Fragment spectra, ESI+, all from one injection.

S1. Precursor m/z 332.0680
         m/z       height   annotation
    191.0332          100   C10H7O4+
    223.0599           57
    300.0426           22 C14H10N3O3S+ loss of CH4O
    160.0536           21
    192.0422           13
    272.0932           13 C15H14NO4+ loss of N2S
    282.0274           11
    332.0664           11
    159.0400           10  C5H7N2O4+
    192.0686           10
    207.0035            9
    192.1087            8
    207.0711            8
    271.1669            7
    283.0355            7
    191.0691            6
    190.9633            6
    174.0931            6  C11H12NO+
    239.0367            6
    224.0534            6  C14H10NS+
    171.1519            6
    315.0595            5
    140.0806            5
    301.0423            5
    105.0397            5
    177.0523            4
    314.1029            4
    175.0363            4
C15H14N3O4S+; most likely C15H13N3O4S as [M+H]+. No structure assigned. Likely class: Benzimidazoles. This scan alone may not settle the call. RT 2.7 min.
Possible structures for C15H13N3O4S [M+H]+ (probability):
- COC(=O)Nc1nc2ccc(S(=O)c3ccc(O)cc3)cc2[nH]1 0.13
- something else 0.87

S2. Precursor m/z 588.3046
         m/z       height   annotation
    263.1375          100
    169.1348           80  C9H17N2O+
    197.1297           77 C10H17N2O2+
    326.1742           53
    166.0839           27
    209.0905           21
    264.1400           16
    129.1047           13
    120.0842           12
    326.1323           11
    181.0996           11
    199.1105           11
    588.2999           11 C29H42N5O8+ (precursor)
    198.1341           10
    230.1114           10
    209.0657           10
    198.1088            9 C5H16N3O5+
    279.1285            9 C9H19N4O6+
    211.1344            9  C12H19O3+
    308.1665            8 C20H22NO2+
    235.1010            8  C14H11N4+
    327.1724            8 C19H23N2O3+
    102.0590            8
    356.1570            8 C14H22N5O6+
    201.1201            7
    210.0571            7  C13H8NO2+
    393.1660            7 C19H25N2O7+
    183.1157            7    C14H15+
Likely CC(C)C(NC(=O)C1CCCN1)C(=O)NC(CCC(=O)O)C(=O)N1CCCC1C(=O)NC(Cc1ccccc1)C(=O)O or a close isomer (C29H41N5O8, [M+H]+). Likely class: Polypeptides. RT 3.1 min.
Possible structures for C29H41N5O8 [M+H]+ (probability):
- CC(C)C(NC(=O)C1CCCN1)C(=O)NC(CCC(=O)O)C(=O)N1CCCC1C(=O)NC(Cc1ccccc1)C(=O)O 0.76
- something else 0.24

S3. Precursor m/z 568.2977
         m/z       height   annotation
    169.1347          100  C9H17N2O+
    197.1292           33 C10H17N2O2+
    338.1310           23 C10H20N5O8+
    328.2252           20
    199.1827           13 C11H23N2O+
    170.1362           13
    241.0769           12
    292.1284            9
    409.1977            7
    255.0889            7
    213.0932            7  C14H13O2+
    231.1717            6 C11H23N2O3+
    339.1376            5 C12H23N2O9+
    232.1742            4
    198.1281            4
    195.0802            4
    329.2321            4
    223.0733            3
    181.0951            3
    227.1751            3
    129.1048            3
    102.0601            3
    227.1114            3
    283.1041            2
    183.1541            2
    311.1413            2
    254.1213            2
    214.0928            2
C26H42N5O9+; most likely C26H41N5O9 as [M+H]+. No structure assigned. This scan alone may not settle the call. RT 3.3 min.

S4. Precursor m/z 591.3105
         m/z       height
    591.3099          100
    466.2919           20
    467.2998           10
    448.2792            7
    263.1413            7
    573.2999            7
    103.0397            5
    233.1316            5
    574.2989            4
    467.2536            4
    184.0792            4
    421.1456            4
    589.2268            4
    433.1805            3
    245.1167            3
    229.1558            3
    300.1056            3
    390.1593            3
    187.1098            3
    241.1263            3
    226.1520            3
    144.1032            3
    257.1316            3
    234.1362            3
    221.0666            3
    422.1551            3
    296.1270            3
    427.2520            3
Neutral losses: H2O to 573.2999. RT 3.4 min.

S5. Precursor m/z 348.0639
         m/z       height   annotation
    316.0373          100 C14H10N3O4S+ loss of CH4O
    317.0359           18
    191.0341           13   C10H7O4+
    348.0616            7
    318.0350            6
    316.9712            3
    175.0430            2
    160.0571            2
    120.0814            2
    159.0465            2
    192.0257            2
    223.0636            1
[M+H]+ of C15H13N3O5S; best candidate, uncertain: COC(=O)Nc1nc2ccc(S(=O)(=O)c3ccc(O)cc3)cc2[nH]1. Likely class: Benzimidazoles. RT 3.5 min.
Possible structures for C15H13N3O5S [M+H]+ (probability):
- COC(=O)Nc1nc2ccc(S(=O)(=O)c3ccc(O)cc3)cc2[nH]1 0.65
- something else 0.35

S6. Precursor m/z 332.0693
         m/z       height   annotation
    300.0425          100 C14H10N3O3S+ loss of CH4O
    301.0471           14
    191.0330           11
    332.0712            6 C15H14N3O4S+ (precursor)
    302.0356            4
    159.0434            3
    175.0424            2
    192.0386            2
    299.9252            1
    190.9939            1
    174.0357            1
    119.0904            1
    255.1369            1
    184.0674            1
[M+H]+ of C15H13N3O4S; best candidate, uncertain: COC(=O)Nc1nc2ccc(S(=O)(=O)c3ccccc3)cc2[nH]1. RT 4.0 min.
Possible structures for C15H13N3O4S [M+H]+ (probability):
- COC(=O)Nc1nc2ccc(S(=O)(=O)c3ccccc3)cc2[nH]1 0.62
- something else 0.38

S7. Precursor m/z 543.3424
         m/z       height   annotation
    543.3420          100 C31H47N2O6+ (precursor)
    525.3252           12
    526.3243            6
    215.1424            5   C15H19O+
    170.1207            4
    155.0899            3
    124.1063            3
    158.0858            2
    197.1354            2
    235.1554            2  C11H23O5+
    450.3041            2 C29H40NO3+ loss of C2H7NO3
    196.1224            2
    236.1622            2
    175.1130            2   C12H15O+
    249.1592            2 C14H21N2O2+
    275.1892            2
    266.1934            2   C19H24N+
    211.1478            2    C16H19+
    234.1271            2   C17H16N+
    184.0779            2  C12H10NO+
    216.1482            2
    182.1187            2 C10H16NO2+
    541.3337            2
    500.3542            1
    374.2520            1 C19H36NO6+
    136.1131            1    C9H14N+
    212.1405            1
    173.1205            1
Tentative composition C31H47N2O6+. This ion alone may not settle the call. RT 4.0 min.

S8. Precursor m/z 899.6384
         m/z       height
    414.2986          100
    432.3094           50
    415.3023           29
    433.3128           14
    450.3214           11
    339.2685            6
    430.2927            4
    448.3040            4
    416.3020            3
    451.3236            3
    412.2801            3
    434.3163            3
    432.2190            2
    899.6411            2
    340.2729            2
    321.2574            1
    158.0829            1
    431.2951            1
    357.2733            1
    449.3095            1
Composition C52H87N2O10+; not identified further. This scan alone may not settle the call. RT 4.8 min.

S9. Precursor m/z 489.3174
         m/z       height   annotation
    471.3070          100 C27H44NaO5+ loss of H2O
    489.3168           99 C27H46NaO6+ (precursor)
    427.3165           73 C26H44NaO3+ loss of CH2O3
    472.3101           27
    428.3194           24
    445.3262           14 C26H46NaO4+ loss of CO2
    443.3076           13
    413.3062            6
    473.3072            5
    487.2748            4
    429.3159            4
    444.3156            4
    487.3177            4
    184.0747            4
    471.1953            3
    446.3298            3
    414.3080            3
    486.3130            3
    469.2853            3
    470.2915            2
    415.3047            2
    453.2949            2
    425.2825            2
    159.1197            2
    454.2938            2
    242.2017            2
    369.3000            2
    367.2949            2
C27H46NaO6+; most likely C27H46O6 as [M+Na]+. No structure assigned. Likely class: Steroids and steroid derivatives. RT 5.2 min.
Possible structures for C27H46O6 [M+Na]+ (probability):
- CC(CCC(O)C(C)C(=O)O)C1CCC2C3C(O)CC4CC(O)CCC4(C)C3CC(O)C12C 0.07
- CC(CCCC(C)(O)C(=O)O)C1CCC2C3C(O)CC4CC(O)CCC4(C)C3CC(O)C12C 0.05
- something else 0.88

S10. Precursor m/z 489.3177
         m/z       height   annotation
    489.3169          100
    471.3044           87 C27H44NaO5+ loss of H2O
    427.3177           86 C26H44NaO3+ loss of CH2O3
    472.3104           31
    428.3179           22
    445.3260           14 C26H46NaO4+ loss of CO2
    443.3087           13
    184.0755           12
    486.3226           11
    444.3201            9
    487.3136            7
    473.3216            7
    446.3302            6
    428.2518            4
    429.3023            4
    459.2839            3
    453.2943            3
    129.0936            3
    425.3026            3
    427.1868            3
    470.2487            3
    255.2073            3
    415.3132            3
    245.1880            3
    413.2521            3
    486.2791            2
    215.1842            2
    413.2977            2
C27H46NaO6+; most likely C27H46O6 as [M+Na]+. No structure assigned. Likely class: Steroids and steroid derivatives. RT 5.3 min.
Possible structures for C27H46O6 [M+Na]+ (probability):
- CC(CCC(O)C(C)C(=O)O)C1CCC2C3C(O)CC4CC(O)CCC4(C)C3CC(O)C12C 0.07
- CC(CCCC(C)(O)C(=O)O)C1CCC2C3C(O)CC4CC(O)CCC4(C)C3CC(O)C12C 0.05
- something else 0.88

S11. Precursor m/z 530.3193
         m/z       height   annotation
    471.2460          100 C22H41NaO7P+ loss of C3H9N
    184.0744           77
    104.1093           42
    146.9817           29 C2H5NaO4P+
    325.2685           28
    472.2479           25
    314.2799            7 C20H37NNa+
    147.9876            7
    164.9915            7 C2H7NaO5P+
    105.1108            6
    473.2524            6
    528.3575            6
    469.2658            6 C23H43NaO6P+ loss of C2H7NO
    387.2863            6
    313.2687            5
    185.0735            5
    449.1861            5
    112.0594            5
    427.2209            5 C20H37NaO6P+
    326.2819            5
    528.2779            5
    483.2502            5
    121.1045            4
    228.1914            4
    240.0832            4
    428.2295            4
    190.9717            4
    271.1967            4
C25H50NNaO7P+; most likely C25H50NO7P as [M+Na]+. No structure assigned. Likely class: Glycerophospholipids. RT 5.9 min.

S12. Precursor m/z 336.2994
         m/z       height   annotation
    336.2980          100 C20H38N3O+ (precursor)
    139.0762           15
    126.0664           10   C5H8N3O+
    266.2823            5 C18H36N+ loss of C2H2N2O
    124.0542            5
    308.3076            4 C19H38N3+ loss of CO
    113.0610            3
    140.0802            2
    127.0767            2
    105.0767            2
    201.1516            2
    111.0816            2    C7H11O+
    334.3286            2
    112.0779            1
    334.2865            1
    263.0858            1
    150.0050            1
    257.1176            1
    252.2748            1
    149.1344            1    C11H17+
    334.2513            1
    169.0905            1
    219.1188            1
    145.0942            1
    135.1041            1
    113.0815            1
    153.0871            1
    267.2865            1
Tentative composition C20H38N3O+. This scan alone may not settle the call. RT 6.2 min.

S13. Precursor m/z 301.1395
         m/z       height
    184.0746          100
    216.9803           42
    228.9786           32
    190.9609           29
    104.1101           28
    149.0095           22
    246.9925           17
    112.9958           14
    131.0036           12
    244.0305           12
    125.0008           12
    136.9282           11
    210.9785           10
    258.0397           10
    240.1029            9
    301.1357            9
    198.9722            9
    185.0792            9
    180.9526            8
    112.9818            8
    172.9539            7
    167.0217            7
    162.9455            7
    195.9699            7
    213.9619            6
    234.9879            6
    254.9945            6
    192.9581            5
Likely calcium adduct ion: CaC10H26N2O4Na+. RT 6.4 min.

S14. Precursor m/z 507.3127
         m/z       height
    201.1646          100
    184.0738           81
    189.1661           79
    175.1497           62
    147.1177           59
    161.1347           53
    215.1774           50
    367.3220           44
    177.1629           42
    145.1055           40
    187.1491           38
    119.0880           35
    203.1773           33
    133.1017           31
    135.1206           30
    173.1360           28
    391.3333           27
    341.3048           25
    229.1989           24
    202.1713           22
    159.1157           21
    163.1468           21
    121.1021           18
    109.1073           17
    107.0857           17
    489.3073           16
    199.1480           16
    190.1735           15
Neutral losses: H2O to 489.3073. Low-mass fragments fit 147.1177 C11H15+, 121.1021 C9H13+. RT 6.5 min.

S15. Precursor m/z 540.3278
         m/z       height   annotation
    341.3033          100  C21H41O3+
    102.0571           92   C4H8NO2+
    342.3072           23
    184.0747           18
    368.3168            8 C22H42NO3+
    343.3052            6
    120.0667            6  C4H10NO3+
    103.0605            6
    104.1101            6
     98.9920            5
    140.0639            4
    267.2750            4
    339.2854            3
    369.3321            3
    109.1097            3
    142.9400            2
    286.2814            2
    125.0028            2
    437.1811            2
    185.0808            2
    121.1008            2
    274.0646            2
     97.1061            2
    200.0342            2
    459.3456            2
    219.1935            2
    341.1900            2
    268.2770            2
C25H51NO9P+; most likely C25H50NO9P as [M+H]+. No structure assigned. Likely class: Glycerophospholipids. RT 6.5 min.
Possible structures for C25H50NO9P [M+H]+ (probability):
- CCCCCCCCCCCCCCCCCC(=O)OCC(O)COP(=O)(O)OCC(N)C(=O)OC 0.10
- CCCCCCCCCCCCCCCCCC(=O)OCC(O)COP(=O)(O)OCC(NC)C(=O)O 0.04
- CCCCCCCCCCCCCCCCCC(=O)OCC(O)COP(=O)(O)OC(C)C(N)C(=O)O 0.04
- something else 0.82

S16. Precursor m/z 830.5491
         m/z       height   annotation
    184.0755          100
    647.4896          100
    771.4814           70 C39H73NaO11P+ loss of C3H9N
    648.4938           45
    830.5539           41 C42H82NNaO11P+ (precursor)
    772.4861           28
    185.0782           10
    649.4941            9
    184.0276            9
    518.3194            9 C24H50NNaO7P+
    146.9827            8 C2H5NaO4P+
    104.1101            7
    771.3285            6
    625.3626            5
    170.0618            4   C11H8NO+
    773.4913            4
    335.2122            4
    487.2826            4
    828.4772            4
    341.3156            4
    649.4330            4
    650.5689            4
    442.2593            4
    343.3176            4
    520.9290            4
    625.3295            4
    468.3107            3
    777.3885            3
Tentative composition C42H82NNaO11P+. RT 6.8 min.

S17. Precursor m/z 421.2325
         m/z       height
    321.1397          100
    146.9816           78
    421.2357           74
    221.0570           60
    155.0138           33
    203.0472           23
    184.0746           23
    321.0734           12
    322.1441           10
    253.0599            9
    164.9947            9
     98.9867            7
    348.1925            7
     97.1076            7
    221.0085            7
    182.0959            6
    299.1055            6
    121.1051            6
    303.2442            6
[M+Na]+ of C18H39O7P; best candidate, uncertain: Tri(butoxyethyl)phosphate, CCCCOCCOP(=O)(OCCOCCCC)OCCOCCCC. RT 7.3 min.

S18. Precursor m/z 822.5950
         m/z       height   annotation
    184.0748          100
    146.9820           34
    639.5233           14
    822.6014           10 C47H85NO8P+ (precursor)
    640.5417            9
    763.5148            8
    617.5550            7  C40H73O4+
    185.0780            5
    641.5329            5
    618.5589            4
    639.4650            4
    764.5128            4
    765.5079            3
    640.4868            3
    640.4584            3
    764.5516            3
    222.0150            3
    820.6315            3
    635.4613            3
    638.4638            3
    186.0831            2
    164.9944            2
    147.1159            2
    421.2312            2
    125.0003            2
    768.5838            2
    639.3955            2
    637.4405            2
C47H85NO8P+; most likely C47H84NO8P as [M+H]+. No structure assigned. RT 7.9 min.

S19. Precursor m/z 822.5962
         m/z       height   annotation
    184.0736          100 C5H15NO4P+
    146.9824           26
    639.5311           11
    640.5245            8
    822.5905            8
    763.5140            8
    185.0751            7
    617.5519            5  C40H73O4+
    618.5569            5
    222.0201            4
    125.0090            3
    640.4692            3
    637.4641            3
    421.2209            3
    764.5122            3
    164.9859            2
    765.5320            2
    639.4189            2
    641.5443            2
    599.5253            2
    636.5232            2
    697.4708            2
    618.4897            2
    636.4567            2
    640.5845            2
    765.3513            2
    137.1366            2
    422.2216            2
Tentative composition C47H85NO8P+. This scan alone may not settle the call. RT 8.0 min.

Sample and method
Source given for the study: animalia
Acquired on: maXis
Preparation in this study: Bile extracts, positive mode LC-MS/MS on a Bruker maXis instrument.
Material: bile
Method: positive mode LC-MS/MS, maXis
Project: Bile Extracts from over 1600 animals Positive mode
